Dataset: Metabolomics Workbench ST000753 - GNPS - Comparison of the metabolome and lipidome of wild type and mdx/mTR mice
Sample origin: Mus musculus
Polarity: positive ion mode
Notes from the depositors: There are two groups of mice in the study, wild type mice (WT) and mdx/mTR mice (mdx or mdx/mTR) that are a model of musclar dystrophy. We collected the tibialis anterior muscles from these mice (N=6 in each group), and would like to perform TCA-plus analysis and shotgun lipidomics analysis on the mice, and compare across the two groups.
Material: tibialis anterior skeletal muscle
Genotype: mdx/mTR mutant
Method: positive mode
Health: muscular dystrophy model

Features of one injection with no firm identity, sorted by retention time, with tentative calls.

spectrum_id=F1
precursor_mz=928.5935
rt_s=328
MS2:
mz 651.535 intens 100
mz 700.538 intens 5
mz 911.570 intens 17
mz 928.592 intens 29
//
Likely the lipid PI 40:6 (C49H83O13P, [M+NH4]+).

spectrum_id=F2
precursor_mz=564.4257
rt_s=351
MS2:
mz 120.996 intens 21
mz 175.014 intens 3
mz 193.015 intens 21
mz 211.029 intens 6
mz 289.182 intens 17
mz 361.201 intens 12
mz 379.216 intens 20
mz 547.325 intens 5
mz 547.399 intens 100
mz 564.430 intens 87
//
Tentatively Propanoic acid, 3,3'-sulfonylbis-, didodecyl ester, CCCCCCCCCCCCOC(=O)CCS(=O)(=O)CCC(=O)OCCCCCCCCCCCC or a related isomer (C30H58O6S, [M+NH4]+).
Chance of each structure for C30H58O6S [M+NH4]+: 0.61 Propanoic acid, 3,3'-sulfonylbis-, didodecyl ester, CCCCCCCCCCCCOC(=O)CCS(=O)(=O)CCC(=O)OCCCCCCCCCCCC; 0.39 none of these
Peak assignments: m/z 120.996 C3H5O3S+; m/z 289.182 C15H29O3S+; m/z 379.216 C18H35O6S+; m/z 547.399 C30H59O6S+ (loss of NH3); m/z 564.430 C30H62NO6S+ (precursor)

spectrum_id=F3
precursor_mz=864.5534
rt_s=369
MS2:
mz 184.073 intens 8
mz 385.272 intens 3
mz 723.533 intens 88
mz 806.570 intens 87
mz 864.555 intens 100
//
Tentative composition C51H79NO8P+. Likely class: Glycerophospholipids.
Peak assignments: m/z 184.073 C5H15NO4P+; m/z 723.533 C49H71O4+; m/z 864.555 C51H79NO8P+ (precursor)

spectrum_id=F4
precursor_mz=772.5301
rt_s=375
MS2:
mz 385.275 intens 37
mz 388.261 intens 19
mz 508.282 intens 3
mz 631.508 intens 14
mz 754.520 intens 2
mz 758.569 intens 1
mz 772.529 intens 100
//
Likely the lipid PE O-40:9 (C45H74NO7P, [M+H]+).
Peak assignments: m/z 385.275 C25H37O3+; m/z 508.282 C27H43NO6P+; m/z 631.508 C43H67O3+; m/z 754.520 C45H73NO6P+ (loss of H2O); m/z 772.529 C45H75NO7P+ (precursor)

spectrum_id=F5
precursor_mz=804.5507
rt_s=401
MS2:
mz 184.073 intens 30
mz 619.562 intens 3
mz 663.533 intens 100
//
Tentative composition C46H79NO8P+.

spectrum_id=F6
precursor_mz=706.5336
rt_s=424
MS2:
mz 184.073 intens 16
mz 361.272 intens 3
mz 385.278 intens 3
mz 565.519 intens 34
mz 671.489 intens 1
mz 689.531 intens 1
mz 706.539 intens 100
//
Tentative composition C38H77NO8P+. This scan alone may not settle the call.
Peak assignments: m/z 184.073 C5H15NO4P+; m/z 361.272 C23H37O3+; m/z 565.519 C36H69O4+; m/z 706.539 C38H77NO8P+ (precursor)

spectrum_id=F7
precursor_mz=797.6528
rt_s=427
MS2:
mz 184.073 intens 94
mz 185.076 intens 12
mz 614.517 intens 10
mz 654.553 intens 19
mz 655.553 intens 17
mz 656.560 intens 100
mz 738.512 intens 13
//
Tentative composition C46H90N2O6P+.
Peak assignments: m/z 184.073 C5H15NO4P+; m/z 655.553 C38H76N2O4P+

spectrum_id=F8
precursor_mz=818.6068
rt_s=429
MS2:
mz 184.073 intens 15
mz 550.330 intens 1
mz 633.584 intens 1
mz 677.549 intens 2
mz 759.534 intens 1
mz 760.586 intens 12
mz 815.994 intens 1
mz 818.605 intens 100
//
Likely the lipid PC O-40:7 (C48H84NO7P, [M+H]+).
Peak assignments: m/z 184.073 C5H15NO4P+; m/z 550.330 C30H49NO6P+; m/z 818.605 C48H85NO7P+ (precursor)

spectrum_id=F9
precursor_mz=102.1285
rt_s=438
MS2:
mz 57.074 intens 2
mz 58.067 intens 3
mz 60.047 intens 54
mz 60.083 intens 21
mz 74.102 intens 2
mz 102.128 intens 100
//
Tentative composition C6H16N+.

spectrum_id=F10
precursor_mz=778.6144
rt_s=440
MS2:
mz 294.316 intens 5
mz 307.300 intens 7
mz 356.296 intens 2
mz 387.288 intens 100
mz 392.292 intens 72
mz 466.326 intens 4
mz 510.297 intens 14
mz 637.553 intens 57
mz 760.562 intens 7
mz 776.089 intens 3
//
Likely the lipid HexCer 38:1;O2 (C44H85NO8, [M+Na]+). Another ion of the same compound would help confirm this.
Peak assignments: m/z 294.316 C20H40N+; m/z 307.300 C21H39O+

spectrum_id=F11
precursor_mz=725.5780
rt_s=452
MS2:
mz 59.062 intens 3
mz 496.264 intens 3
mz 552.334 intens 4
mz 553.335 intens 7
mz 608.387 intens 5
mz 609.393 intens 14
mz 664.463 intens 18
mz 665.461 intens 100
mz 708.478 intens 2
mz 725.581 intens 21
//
Tentative composition C45H77N2O5+. Another ion of the same compound would help confirm this. Much of the strong signal is not assigned to this ion.

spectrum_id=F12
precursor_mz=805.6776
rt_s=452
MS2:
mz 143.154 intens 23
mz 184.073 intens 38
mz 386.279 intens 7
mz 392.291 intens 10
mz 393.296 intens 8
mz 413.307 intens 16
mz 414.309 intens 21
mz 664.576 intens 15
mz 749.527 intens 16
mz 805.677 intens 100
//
Likely the lipid SM 40:0;O3 (C45H93N2O7P, [M+H]+). This scan alone may not settle the call.
Peak assignments: m/z 143.154 C8H19N2+; m/z 184.073 C5H15NO4P+; m/z 386.279 C21H41NO3P+; m/z 392.291 C20H43NO4P+; m/z 805.677 C45H94N2O7P+ (precursor)

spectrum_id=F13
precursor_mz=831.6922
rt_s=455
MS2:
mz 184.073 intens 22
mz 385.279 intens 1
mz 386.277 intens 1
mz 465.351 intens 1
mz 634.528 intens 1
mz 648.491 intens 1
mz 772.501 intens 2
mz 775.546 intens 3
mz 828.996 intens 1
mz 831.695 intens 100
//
Tentatively the lipid SM 42:1;O3 (C47H95N2O7P, [M+H]+).
Peak assignments: m/z 184.073 C5H15NO4P+; m/z 831.695 C47H96N2O7P+ (precursor)

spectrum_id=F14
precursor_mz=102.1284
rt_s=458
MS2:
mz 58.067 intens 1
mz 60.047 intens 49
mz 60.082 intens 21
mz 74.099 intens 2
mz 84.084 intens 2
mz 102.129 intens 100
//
Tentative composition C6H16N+.

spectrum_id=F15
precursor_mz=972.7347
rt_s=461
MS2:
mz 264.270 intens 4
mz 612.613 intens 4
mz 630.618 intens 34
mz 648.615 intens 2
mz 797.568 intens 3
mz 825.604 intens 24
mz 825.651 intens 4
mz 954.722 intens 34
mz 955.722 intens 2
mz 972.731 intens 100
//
Likely the lipid Hex2Cer 42:2;O2 (C54H101NO13, [M+H]+).
Peak assignments: m/z 264.270 C18H34N+; m/z 630.618 C42H80NO2+; m/z 797.568 C44H79NO11+•; m/z 825.604 C47H85O11+; m/z 954.722 C54H100NO12+ (loss of H2O); m/z 972.731 C54H102NO13+ (precursor)

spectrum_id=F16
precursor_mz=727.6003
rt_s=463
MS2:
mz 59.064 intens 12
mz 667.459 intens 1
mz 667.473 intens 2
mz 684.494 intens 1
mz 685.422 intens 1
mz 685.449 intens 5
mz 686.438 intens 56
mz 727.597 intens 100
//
Tentative composition C45H79N2O5+. Another ion of the same compound would help confirm this.

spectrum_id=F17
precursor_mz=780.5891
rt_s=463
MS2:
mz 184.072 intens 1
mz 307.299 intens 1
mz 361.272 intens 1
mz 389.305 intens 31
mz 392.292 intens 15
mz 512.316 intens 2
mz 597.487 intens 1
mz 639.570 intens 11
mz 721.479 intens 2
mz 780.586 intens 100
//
Tentatively the lipid PE O-40:5 (C45H82NO7P, [M+H]+).
Peak assignments: m/z 389.305 C25H41O3+; m/z 639.570 C43H75O3+; m/z 780.586 C45H83NO7P+ (precursor)

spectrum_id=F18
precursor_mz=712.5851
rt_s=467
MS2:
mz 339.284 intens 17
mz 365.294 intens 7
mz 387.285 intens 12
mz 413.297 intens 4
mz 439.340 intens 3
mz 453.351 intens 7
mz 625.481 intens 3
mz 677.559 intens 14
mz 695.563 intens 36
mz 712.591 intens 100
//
Tentative composition C45H78NO5+.

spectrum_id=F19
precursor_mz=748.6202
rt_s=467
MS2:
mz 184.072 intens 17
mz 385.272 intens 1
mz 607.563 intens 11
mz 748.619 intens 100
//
Tentatively the lipid PC O-34:0 (C42H86NO7P, [M+H]+).
Peak assignments: m/z 184.072 C5H15NO4P+; m/z 607.563 C39H75O4+; m/z 748.619 C42H87NO7P+ (precursor)

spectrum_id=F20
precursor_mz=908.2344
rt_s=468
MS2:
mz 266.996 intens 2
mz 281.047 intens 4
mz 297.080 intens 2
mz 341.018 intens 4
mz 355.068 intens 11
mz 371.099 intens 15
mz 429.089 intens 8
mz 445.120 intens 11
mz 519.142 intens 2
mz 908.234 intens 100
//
Reads as siloxane background ion.

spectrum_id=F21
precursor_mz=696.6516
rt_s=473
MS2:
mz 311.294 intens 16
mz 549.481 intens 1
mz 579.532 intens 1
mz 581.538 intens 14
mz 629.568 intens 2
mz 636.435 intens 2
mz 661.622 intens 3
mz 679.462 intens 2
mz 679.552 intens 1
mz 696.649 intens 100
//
Tentatively 2-hydroxyethyl-methyl-bis(2-octadecanoyloxyethyl)azanium, CCCCCCCCCCCCCCCCCC(=O)OCC[N+](C)(CCO)CCOC(=O)CCCCCCCCCCCCCCCCC or a related isomer (C43H86NO5, [M]+).
Chance of each structure: 0.41 2-hydroxyethyl-methyl-bis(2-octadecanoyloxyethyl)azanium, CCCCCCCCCCCCCCCCCC(=O)OCC[N+](C)(CCO)CCOC(=O)CCCCCCCCCCCCCCCCC as [M]+; 0.07 CCCCCCCCCCCCCCCCCC(=O)OCCN(CCCO)CCOC(=O)CCCCCCCCCCCCCCCCC as [M+H]+; 0.52 none of these
Peak assignments: m/z 311.294 C20H39O2+; m/z 579.532 C37H71O4+; m/z 696.649 C43H86NO5+ (precursor)

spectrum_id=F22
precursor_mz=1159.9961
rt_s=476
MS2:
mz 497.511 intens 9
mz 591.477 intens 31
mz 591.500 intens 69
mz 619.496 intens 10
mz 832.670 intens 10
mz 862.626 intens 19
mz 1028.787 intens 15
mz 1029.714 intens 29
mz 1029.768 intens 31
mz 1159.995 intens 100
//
Tentative composition C70H136NaO10+. Another ion of the same compound would help confirm this.

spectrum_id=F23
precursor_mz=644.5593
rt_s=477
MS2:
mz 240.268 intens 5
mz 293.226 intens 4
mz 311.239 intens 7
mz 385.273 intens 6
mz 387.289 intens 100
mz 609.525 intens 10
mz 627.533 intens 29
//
Tentative composition C41H74NO4+.
Peak assignments: m/z 240.268 C16H34N+; m/z 293.226 C22H29+; m/z 387.289 C25H39O3+; m/z 609.525 C41H69O3+ (loss of H2O + NH3); m/z 627.533 C41H71O4+ (loss of NH3)

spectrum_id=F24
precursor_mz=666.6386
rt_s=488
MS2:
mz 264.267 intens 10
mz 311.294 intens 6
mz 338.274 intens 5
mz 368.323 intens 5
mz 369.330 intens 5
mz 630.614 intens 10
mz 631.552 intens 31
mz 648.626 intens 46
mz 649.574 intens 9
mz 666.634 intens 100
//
Likely formula C42H83NO4 ([M+H]+, ion C42H84NO4+). This scan alone may not settle the call.
Peak assignments: m/z 264.267 C18H34N+; m/z 311.294 C20H39O2+; m/z 630.614 C42H80NO2+ (loss of 2 H2O); m/z 648.626 C42H82NO3+ (loss of H2O); m/z 666.634 C42H84NO4+ (precursor)

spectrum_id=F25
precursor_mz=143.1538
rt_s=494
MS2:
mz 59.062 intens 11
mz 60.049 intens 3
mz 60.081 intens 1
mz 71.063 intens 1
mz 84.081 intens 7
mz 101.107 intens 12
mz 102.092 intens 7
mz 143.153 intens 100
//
Likely formula C8H18N2 ([M+H]+, ion C8H19N2+).

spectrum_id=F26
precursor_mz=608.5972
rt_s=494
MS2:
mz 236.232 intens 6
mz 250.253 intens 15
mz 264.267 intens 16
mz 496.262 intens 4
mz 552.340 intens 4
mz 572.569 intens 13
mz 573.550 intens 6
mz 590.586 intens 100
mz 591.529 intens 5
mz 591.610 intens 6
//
Tentatively the lipid Cer 39:1;O2 (C39H77NO3, [M+H]+). This scan alone may not settle the call.
Peak assignments: m/z 250.253 C17H32N+; m/z 590.586 C39H76NO2+ (loss of H2O)

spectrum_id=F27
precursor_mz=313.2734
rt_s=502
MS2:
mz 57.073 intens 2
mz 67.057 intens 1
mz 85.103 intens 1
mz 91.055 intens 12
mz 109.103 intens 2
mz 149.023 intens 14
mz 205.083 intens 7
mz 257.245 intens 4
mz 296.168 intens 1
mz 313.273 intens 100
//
Tentative composition C19H37O3+. Possibly formed in the source.

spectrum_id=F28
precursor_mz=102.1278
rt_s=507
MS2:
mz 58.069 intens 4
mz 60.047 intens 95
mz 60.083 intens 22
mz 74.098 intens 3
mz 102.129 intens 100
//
Tentative composition C6H16N+. Much of the strong signal is not assigned to this ion.

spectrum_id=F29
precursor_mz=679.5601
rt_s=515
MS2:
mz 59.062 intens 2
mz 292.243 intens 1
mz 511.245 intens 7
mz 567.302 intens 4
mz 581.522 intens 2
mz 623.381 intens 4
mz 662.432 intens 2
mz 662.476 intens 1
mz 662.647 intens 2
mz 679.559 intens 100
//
Tentative composition C43H76NaO4+. Another ion of the same compound would help confirm this.

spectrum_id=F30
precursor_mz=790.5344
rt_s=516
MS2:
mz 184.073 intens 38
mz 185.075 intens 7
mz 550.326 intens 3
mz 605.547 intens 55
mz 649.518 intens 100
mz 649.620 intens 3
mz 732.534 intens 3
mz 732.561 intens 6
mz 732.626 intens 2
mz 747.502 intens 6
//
Tentative composition C45H77NO8P+. Likely class: Glycerophospholipids.
Peak assignments: m/z 184.073 C5H15NO4P+; m/z 605.547 C39H73O4+; m/z 649.518 C43H69O4+

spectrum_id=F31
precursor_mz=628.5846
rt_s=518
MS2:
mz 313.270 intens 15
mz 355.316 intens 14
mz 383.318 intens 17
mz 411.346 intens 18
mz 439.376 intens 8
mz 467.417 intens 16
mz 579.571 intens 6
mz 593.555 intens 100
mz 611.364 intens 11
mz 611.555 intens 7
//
Tentative composition C38H78NO5+.

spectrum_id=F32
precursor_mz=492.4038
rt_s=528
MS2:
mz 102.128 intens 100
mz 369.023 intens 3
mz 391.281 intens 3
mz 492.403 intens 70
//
Tentative composition C30H54NO4+.

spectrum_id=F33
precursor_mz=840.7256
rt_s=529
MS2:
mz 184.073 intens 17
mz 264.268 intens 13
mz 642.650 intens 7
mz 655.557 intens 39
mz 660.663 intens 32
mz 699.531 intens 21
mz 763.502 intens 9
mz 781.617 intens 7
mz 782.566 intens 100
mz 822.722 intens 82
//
The ion is C50H98NO8+.

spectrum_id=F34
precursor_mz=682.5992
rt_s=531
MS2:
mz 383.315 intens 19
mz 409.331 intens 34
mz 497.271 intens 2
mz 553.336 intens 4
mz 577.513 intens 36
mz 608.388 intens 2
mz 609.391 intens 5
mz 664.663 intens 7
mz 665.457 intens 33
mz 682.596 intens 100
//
The ion is C41H80NO6+. This scan alone may not settle the call.
